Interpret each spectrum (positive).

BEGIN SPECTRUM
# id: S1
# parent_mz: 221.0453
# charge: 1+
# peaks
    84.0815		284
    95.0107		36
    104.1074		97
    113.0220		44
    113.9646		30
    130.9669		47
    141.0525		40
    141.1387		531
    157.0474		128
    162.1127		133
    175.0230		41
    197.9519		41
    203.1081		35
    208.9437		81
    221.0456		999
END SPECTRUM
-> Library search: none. Formula: undetermined. tR 39 s.

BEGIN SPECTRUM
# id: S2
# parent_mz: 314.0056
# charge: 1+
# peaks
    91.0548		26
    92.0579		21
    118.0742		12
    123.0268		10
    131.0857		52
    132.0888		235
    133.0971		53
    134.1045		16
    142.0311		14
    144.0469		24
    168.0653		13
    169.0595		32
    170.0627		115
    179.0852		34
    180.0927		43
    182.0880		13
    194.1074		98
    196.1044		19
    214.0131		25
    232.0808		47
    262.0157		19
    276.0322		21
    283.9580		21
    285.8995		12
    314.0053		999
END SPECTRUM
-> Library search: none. Formula: undetermined. tR 221 s.

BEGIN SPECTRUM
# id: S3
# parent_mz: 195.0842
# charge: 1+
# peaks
    89.0605		11
    91.0546		96 (C7H7+)
    93.0705		14
    107.0491		14
    107.0856		17
    109.1014		19
    111.0805		15
    112.9672		31
    115.0549		12
    116.0622		33
    117.0704		64 (C9H9+ (loss of C2H6OS))
    119.0856		40 (C9H11+ (loss of C2H4OS))
    121.0644		12
    121.1013		43 (C9H13+ (loss of C2H2OS))
    129.0701		51 (C10H9+ (loss of CH6OS))
    130.0779		72 (C10H10+•)
    130.9665		27
    131.0857		230 (C10H11+ (loss of CH4OS))
    132.0935		242 (C10H12+•)
    135.0444		55
    135.1164		20
    136.0473		36
    137.0957		60 (C9H13O+ (loss of C2H2S))
    138.0665		26
    148.9769		29
    149.0598		23
    149.0965		13
    149.1327		31
    162.0497		14
    163.0390		25
    163.0578		76 (C10H11S+ (loss of CH4O))
    177.0909		16
    177.1277		14
    178.0811		493 (C11H14S+•)
    180.0603		132 (C10H12OS+•)
    195.0841		999 (C11H15OS+ precursor)
END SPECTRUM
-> C11H15OS+; most likely C11H14OS as [M+H]+. No structure assigned. (p = 0.79). tR 257 s.
Ranked candidates for C11H14OS [M+H]+: 1-but-2-en-2-yl-4-methylsulfinylbenzene, CC=C(C)c1ccc(S(C)=O)cc1, p=0.04; 1,2-dimethyl-4-(2-methylsulfinylethenyl)benzene, Cc1ccc(C=CS(C)=O)cc1C, p=0.04; 1,3-dimethyl-5-(2-methylsulfinylethenyl)benzene, Cc1cc(C)cc(C=CS(C)=O)c1, p=0.03; not listed, p=0.89

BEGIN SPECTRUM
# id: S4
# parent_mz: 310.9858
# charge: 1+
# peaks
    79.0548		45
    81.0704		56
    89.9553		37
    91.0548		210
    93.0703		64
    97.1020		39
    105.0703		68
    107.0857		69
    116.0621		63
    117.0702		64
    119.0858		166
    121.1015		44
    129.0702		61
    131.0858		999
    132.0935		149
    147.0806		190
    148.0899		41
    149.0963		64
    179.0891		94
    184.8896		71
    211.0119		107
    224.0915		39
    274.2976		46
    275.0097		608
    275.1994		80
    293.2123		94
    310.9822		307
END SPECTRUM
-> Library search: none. Formula: undetermined. Precursor loses HCl to 275.0097. tR 300 s.

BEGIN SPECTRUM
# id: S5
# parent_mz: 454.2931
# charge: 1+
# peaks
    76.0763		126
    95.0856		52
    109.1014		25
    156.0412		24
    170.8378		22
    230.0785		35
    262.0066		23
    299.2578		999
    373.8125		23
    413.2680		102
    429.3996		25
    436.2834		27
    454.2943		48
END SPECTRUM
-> C21H45NO7P+; most likely C21H44NO7P as [M+H]+. No structure assigned. tR 325 s.

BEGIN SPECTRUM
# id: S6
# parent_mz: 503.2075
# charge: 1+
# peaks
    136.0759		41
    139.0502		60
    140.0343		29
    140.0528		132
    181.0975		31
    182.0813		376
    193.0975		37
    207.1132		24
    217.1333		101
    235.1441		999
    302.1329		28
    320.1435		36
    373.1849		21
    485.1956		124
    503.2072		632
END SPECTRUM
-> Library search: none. Formula: undetermined. tR 330 s.

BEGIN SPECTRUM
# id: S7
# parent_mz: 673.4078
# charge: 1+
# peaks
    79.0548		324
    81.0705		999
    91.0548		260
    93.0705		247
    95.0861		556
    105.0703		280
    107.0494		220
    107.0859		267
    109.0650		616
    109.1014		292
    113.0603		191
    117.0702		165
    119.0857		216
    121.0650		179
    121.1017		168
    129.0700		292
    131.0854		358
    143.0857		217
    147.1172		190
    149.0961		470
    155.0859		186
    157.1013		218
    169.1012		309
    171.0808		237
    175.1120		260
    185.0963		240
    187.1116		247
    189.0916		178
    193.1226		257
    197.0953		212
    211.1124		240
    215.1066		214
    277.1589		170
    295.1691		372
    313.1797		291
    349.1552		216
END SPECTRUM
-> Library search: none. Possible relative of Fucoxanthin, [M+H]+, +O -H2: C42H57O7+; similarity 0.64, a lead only. Formula candidates: C35H62O10P+ (score 0.39, explains 100%); C42H57O7+ (score 0.09, explains 100%). tR 396 s.

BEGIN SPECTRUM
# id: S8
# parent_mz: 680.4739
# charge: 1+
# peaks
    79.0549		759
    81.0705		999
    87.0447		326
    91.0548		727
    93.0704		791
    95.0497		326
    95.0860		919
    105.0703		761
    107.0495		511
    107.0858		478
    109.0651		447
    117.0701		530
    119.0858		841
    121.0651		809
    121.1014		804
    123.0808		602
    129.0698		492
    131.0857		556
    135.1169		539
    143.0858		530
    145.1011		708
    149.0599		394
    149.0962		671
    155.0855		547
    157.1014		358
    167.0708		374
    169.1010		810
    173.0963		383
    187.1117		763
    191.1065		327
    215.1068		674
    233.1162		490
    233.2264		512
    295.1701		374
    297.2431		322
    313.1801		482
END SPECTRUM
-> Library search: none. Formula candidates: C38H66NO9+ (score 0.84, explains 95%). The first would be C38H65NO9 as [M+H]+. Assuming C38H66NO9+: assigned ions: 313.1801 C20H25O3+, 297.2431 C18H33O3+, 295.1701 C20H23O2+, 233.2264 C17H29+, 215.1068 C14H15O2+, 191.1065 C12H15O2+, 187.1117 C13H15O+, 173.0963 C12H13O+, 169.1010 C13H13+, 167.0708 C9H11O3+, 157.1014 C12H13+, 155.0855 C12H11+, 149.0962 C10H13O+, 149.0599 C9H9O2+, 145.1011 C11H13+, 143.0858 C11H11+, 135.1169 C10H15+, 131.0857 C10H11+, 129.0698 C10H9+, 123.0808 C8H11O+, 121.1014 C9H13+, 121.0651 C8H9O+, 119.0858 C9H11+, 117.0701 C9H9+, 109.0651 C7H9O+, 107.0858 C8H11+, 107.0495 C7H7O+, 105.0703 C8H9+, 95.0860 C7H11+, 95.0497 C6H7O+, 93.0704 C7H9+, 91.0548 C7H7+, 87.0447 C4H7O2+, 81.0705 C6H9+, 79.0549 C6H7+. tR 406 s.

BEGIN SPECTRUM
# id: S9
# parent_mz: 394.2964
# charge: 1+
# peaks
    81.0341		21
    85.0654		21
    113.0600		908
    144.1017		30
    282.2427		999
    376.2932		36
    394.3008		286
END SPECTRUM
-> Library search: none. Formula candidates: C23H40NO4+ (score 0.52, explains 86%). Assuming C23H40NO4+: peaks explained: 282.2427 C17H32NO2+, 113.0600 C6H9O2+. tR 439 s.

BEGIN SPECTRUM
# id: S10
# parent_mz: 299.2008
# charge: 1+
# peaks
    79.0549		155 (C6H7+)
    81.0705		162 (C6H9+)
    91.0547		186 (C7H7+)
    93.0704		117 (C7H9+)
    95.0860		204 (C7H11+)
    97.0654		99 (C6H9O+)
    105.0700		173 (C8H9+)
    107.0862		130 (C8H11+)
    117.0703		202 (C9H9+)
    119.0857		214 (C9H11+)
    121.1013		107 (C9H13+)
    129.0699		276 (C10H9+)
    131.0858		200 (C10H11+)
    133.1015		205 (C10H13+)
    141.0699		157 (C11H9+)
    143.0854		209 (C11H11+)
    145.1016		142 (C11H13+)
    155.0857		189 (C12H11+)
    157.1010		272 (C12H13+)
    159.1171		123 (C12H15+)
    169.1011		266 (C13H13+)
    171.1169		261 (C13H15+)
    183.1166		191 (C14H15+)
    184.8890		178
    185.0971		147 (C13H13O+)
    185.1331		179 (C14H17+)
    187.1111		202
    197.1324		176 (C15H17+)
    201.1278		106 (C14H17O+ (loss of C6H10O))
    211.1118		138 (C15H15O+ (loss of C5H12O))
    215.1436		107 (C15H19O+ (loss of C5H8O))
    221.1331		98 (C17H17+ (loss of C3H10O2))
    229.1223		245 (C15H17O2+ (loss of C5H10))
    263.1797		150 (C20H23+ (loss of 2 H2O))
    281.1895		328
    299.2012		999 (C20H27O2+ precursor)
END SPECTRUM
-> Composition C20H27O2+; not identified further. (p = 1.00). tR 460 s.

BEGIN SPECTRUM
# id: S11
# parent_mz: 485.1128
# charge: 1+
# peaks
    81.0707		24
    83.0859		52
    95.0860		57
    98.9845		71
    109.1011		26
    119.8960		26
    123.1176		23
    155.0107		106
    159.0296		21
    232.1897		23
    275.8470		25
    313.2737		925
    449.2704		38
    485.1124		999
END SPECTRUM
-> Tentative composition C23H21F3N2NaO3S+. This ion alone may not settle the call. tR 479 s.

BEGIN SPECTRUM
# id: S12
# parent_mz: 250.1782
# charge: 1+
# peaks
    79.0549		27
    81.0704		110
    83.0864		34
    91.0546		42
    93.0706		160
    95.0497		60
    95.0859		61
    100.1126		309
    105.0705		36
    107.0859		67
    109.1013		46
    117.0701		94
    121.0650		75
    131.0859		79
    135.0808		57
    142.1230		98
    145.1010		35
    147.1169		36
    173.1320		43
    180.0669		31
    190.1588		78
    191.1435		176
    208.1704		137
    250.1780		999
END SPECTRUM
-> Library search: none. Formula: undetermined. tR 672 s.

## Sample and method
Organism: Stachytarpheta cayennensis
Acquired on: Q Exactive
Extract: methanol-water (4:1)
Latitude and longitude as deposited: 21.64 N, 158.07 W
Material: plant
Method: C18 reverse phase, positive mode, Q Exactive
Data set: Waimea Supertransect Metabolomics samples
